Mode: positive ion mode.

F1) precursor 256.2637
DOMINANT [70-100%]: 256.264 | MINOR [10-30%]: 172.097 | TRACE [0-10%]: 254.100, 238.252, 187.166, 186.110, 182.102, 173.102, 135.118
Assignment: Tentative composition C16H34NO+. Elutes at 553 s.

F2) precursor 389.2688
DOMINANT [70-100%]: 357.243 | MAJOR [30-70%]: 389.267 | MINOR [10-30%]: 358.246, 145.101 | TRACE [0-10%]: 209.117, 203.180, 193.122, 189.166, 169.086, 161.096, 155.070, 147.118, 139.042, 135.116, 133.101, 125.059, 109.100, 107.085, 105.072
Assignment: C24H37O4+; most likely C24H36O4 as [M+H]+. No structure assigned. (p = 0.80). Elutes at 426 s.
Peak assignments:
- m/z 107.085 C8H11+
- m/z 109.100 C8H13+
- m/z 125.059 C7H9O2+
- m/z 133.101 C10H13+
- m/z 135.116 C10H15+
- m/z 145.101 C11H13+
- m/z 155.070 C8H11O3+
- m/z 161.096 C11H13O+
- m/z 169.086 C9H13O3+
- m/z 193.122 C12H17O2+
- m/z 203.180 C15H23+
- m/z 209.117 C12H17O3+
- m/z 357.243 C23H33O3+
- m/z 389.267 precursor

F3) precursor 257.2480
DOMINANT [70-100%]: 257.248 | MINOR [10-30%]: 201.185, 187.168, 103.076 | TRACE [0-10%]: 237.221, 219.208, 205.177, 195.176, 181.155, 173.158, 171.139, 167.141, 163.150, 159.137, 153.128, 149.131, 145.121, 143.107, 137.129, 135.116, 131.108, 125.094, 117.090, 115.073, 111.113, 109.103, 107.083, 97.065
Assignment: Composition C16H33O2+; not identified further. Elutes at 520 s.

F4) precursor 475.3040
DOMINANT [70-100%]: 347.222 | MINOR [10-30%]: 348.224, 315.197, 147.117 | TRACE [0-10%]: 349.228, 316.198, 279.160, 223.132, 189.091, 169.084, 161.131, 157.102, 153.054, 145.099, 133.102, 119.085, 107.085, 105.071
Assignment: Low-mass fragments fit 147.117 C11H15+, 119.085 C9H11+, 105.071 C8H9+. Elutes at 421 s.

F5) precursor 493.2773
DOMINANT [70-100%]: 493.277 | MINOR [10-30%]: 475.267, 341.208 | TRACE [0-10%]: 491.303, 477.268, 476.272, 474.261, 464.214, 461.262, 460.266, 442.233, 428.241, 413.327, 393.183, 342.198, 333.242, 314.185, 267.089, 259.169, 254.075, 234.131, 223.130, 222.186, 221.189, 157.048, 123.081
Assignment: C25H42NaO8+; most likely C25H42O8 as [M+Na]+. No structure assigned. This scan alone may not settle the call. (p = 0.77). Elutes at 415 s.
Peak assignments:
- m/z 123.081 C8H11O+
- m/z 157.048 C5H10NaO4+
- m/z 223.130 C11H20NaO3+
- m/z 259.169 C17H23O2+
- m/z 341.208 C20H30NaO3+
- m/z 428.241 C22H36O8+•
- m/z 475.267 C25H40NaO7+
- m/z 493.277 precursor
Ranked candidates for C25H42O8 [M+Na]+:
- 12% CCCCCC(O)C=CC1C(=O)CC(O)C1CCCCCCC(=O)OC(CO)COC(C)=O
- 10% CCCCCC(O)C=CC1C(=O)CC(O)C1CCCCCCC(=O)OCC(CO)OC(C)=O
- 7% CCCCCC(O)C=CC1C(=O)CC(O)C1CCCCCCC(=O)OCC(O)COC(C)=O
- 71% something else

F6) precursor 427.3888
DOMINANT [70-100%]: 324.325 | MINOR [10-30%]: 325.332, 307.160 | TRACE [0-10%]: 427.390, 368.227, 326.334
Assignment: Tentatively carboxymethyl-dimethyl-[3-(octadecanoylamino)propyl]azanium, CCCCCCCCCCCCCCCCCC(=O)NCCC[N+](C)(C)CC(=O)[O-] or a related isomer (C25H50N2O3, [M+H]+). (p = 0.60). Elutes at 383 s.
Peak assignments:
- m/z 324.325 C21H42NO+
- m/z 427.390 precursor
Ranked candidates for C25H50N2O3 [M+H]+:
- 60% carboxymethyl-dimethyl-[3-(octadecanoylamino)propyl]azanium, CCCCCCCCCCCCCCCCCC(=O)NCCC[N+](C)(C)CC(=O)[O-]
- 6% CC(C)CCCCCCCCCCCCCCC(=O)NCCC[N+](C)(C)CC(=O)[O-]
- 34% something else

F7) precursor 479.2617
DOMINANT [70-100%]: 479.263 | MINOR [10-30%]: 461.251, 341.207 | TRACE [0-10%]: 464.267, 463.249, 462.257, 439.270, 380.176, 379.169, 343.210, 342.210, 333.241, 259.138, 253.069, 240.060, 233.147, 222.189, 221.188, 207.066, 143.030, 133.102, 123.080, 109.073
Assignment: C24H40NaO8+; most likely C24H40O8 as [M+Na]+. No structure assigned. (p = 0.89). Elutes at 392 s.
Peak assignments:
- m/z 123.080 C8H11O+
- m/z 133.102 C10H13+
- m/z 207.066 C11H11O4+
- m/z 221.188 C13H26NaO+
- m/z 253.069 C10H14NaO6+
- m/z 341.207 C20H30NaO3+
- m/z 439.270 C24H39O7+
- m/z 461.251 C24H38NaO7+
- m/z 479.263 precursor

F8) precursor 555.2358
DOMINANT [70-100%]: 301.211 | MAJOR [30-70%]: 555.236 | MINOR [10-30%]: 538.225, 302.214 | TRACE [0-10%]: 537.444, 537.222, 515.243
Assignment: Tentative composition C33H32N4NaO3+. Another ion of the same compound would help confirm this. Elutes at 521 s.

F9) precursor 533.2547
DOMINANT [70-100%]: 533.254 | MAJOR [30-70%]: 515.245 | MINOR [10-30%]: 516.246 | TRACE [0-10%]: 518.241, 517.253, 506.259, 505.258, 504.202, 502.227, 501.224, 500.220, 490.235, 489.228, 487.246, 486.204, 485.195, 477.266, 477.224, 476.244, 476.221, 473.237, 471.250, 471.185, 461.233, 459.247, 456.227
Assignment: Tentative composition C33H33N4O3+. (p = 0.60). Elutes at 520 s.
Peak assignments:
- m/z 456.227 C28H30N3O3+
- m/z 461.233 C30H29N4O+
- m/z 471.185 C30H23N4O2+
- m/z 476.221 C32H30NO3+
- m/z 477.266 C31H33N4O+
- m/z 485.195 C31H25N4O2+
- m/z 487.246 C32H31N4O+
- m/z 489.228 C31H29N4O2+
- m/z 500.220 C32H28N4O2+•
- m/z 505.258 C32H33N4O2+
- m/z 515.245 C33H31N4O2+
- m/z 533.254 precursor

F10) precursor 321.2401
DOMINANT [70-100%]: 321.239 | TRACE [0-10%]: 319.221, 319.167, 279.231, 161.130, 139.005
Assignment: Tentative composition C18H34NaO3+. Elutes at 452 s.

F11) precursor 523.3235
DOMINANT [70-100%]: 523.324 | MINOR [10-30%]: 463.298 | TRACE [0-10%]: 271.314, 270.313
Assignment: Tentative composition C27H48NaO8+. This scan alone may not settle the call. Elutes at 558 s.

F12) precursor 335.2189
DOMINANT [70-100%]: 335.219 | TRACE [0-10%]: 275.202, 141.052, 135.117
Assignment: Tentative composition C18H32NaO4+. (p = 0.82). Elutes at 415 s.
Peak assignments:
- m/z 135.117 C10H15+
- m/z 141.052 C5H10NaO3+
- m/z 275.202 C18H27O2+
- m/z 335.219 precursor
Ranked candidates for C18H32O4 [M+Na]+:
- 22% CC(=O)OCCC1C(C)(O)CCC2C(C)(CO)CCCC12C
- 5% CCCCCCCCCCC(OC(C)=O)C1CCCC(=O)O1
- 73% something else

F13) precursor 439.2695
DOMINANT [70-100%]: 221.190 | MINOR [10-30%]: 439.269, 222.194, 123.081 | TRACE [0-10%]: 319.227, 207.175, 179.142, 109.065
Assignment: Tentative composition C24H39O7+. (p = 0.64). Elutes at 392 s.
Peak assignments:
- m/z 109.065 C7H9O+
- m/z 123.081 C8H11O+
- m/z 179.142 C12H19O+
- m/z 207.175 C14H23O+
- m/z 221.190 C15H25O+
- m/z 319.227 C20H31O3+
- m/z 439.269 precursor

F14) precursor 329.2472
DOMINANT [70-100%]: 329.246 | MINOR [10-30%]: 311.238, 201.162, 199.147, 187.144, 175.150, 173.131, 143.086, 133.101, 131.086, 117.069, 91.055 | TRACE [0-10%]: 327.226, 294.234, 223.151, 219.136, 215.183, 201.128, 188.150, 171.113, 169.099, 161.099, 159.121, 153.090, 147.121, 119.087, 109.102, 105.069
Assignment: Composition C22H33O2+; not identified further. This scan alone may not settle the call. Elutes at 472 s.

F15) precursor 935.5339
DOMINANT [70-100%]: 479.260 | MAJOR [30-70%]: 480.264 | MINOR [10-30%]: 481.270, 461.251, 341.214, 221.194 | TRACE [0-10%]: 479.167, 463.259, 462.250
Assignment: Tentative composition C48H80NaO16+. (p = 0.57). Elutes at 394 s.

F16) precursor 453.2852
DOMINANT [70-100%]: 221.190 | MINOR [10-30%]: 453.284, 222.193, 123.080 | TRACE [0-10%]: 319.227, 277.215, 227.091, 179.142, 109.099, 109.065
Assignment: Tentative composition C25H41O7+. (p = 0.51). Elutes at 416 s.
Peak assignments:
- m/z 109.065 C7H9O+
- m/z 123.080 C8H11O+
- m/z 179.142 C12H19O+
- m/z 221.190 C15H25O+
- m/z 227.091 C11H15O5+
- m/z 277.215 C18H29O2+
- m/z 319.227 C20H31O3+
- m/z 453.284 precursor

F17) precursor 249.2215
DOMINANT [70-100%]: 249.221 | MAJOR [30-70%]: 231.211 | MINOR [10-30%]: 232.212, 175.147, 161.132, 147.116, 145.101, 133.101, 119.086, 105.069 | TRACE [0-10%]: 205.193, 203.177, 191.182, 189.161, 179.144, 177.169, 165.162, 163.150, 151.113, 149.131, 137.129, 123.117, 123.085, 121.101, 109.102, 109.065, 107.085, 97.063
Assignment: Composition C17H29O+; not identified further. (p = 1.00). Elutes at 434 s.
Peak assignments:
- m/z 105.069 C8H9+
- m/z 107.085 C8H11+
- m/z 109.065 C7H9O+
- m/z 119.086 C9H11+
- m/z 121.101 C9H13+
- m/z 123.117 C9H15+
- m/z 133.101 C10H13+
- m/z 147.116 C11H15+
- m/z 161.132 C12H17+
- m/z 175.147 C13H19+
- m/z 179.144 C12H19O+
- m/z 231.211 C17H27+
- m/z 249.221 precursor

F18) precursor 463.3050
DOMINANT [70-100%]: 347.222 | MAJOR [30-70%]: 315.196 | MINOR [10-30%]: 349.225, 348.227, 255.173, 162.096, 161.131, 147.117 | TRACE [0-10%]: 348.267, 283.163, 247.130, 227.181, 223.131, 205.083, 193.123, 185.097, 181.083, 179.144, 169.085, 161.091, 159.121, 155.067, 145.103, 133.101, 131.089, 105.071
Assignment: Low-mass fragments fit 147.117 C11H15+, 133.101 C10H13+, 105.071 C8H9+. Elutes at 425 s.

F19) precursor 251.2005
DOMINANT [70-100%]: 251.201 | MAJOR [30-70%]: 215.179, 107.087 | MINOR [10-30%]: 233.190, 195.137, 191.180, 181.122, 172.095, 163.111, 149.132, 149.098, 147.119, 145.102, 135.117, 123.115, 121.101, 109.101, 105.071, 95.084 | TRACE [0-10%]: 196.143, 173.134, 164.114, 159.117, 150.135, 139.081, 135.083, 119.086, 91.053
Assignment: Composition C16H27O2+; not identified further. Likely class: Fatty Acyls. (p = 1.00). Elutes at 382 s.
Peak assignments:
- m/z 91.053 C7H7+
- m/z 109.101 C8H13+
- m/z 119.086 C9H11+
- m/z 121.101 C9H13+
- m/z 135.117 C10H15+
- m/z 149.132 C11H17+
- m/z 163.111 C11H15O+
- m/z 181.122 C11H17O2+
- m/z 191.180 C14H23+
- m/z 195.137 C12H19O2+
- m/z 215.179 C16H23+
- m/z 233.190 C16H25O+
- m/z 251.201 precursor

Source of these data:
Species: Cyanobacteria
Instrument: maXis
Study: Cyanobacteria Plate 32 33 34
Keywords: cyanobacterial extracts
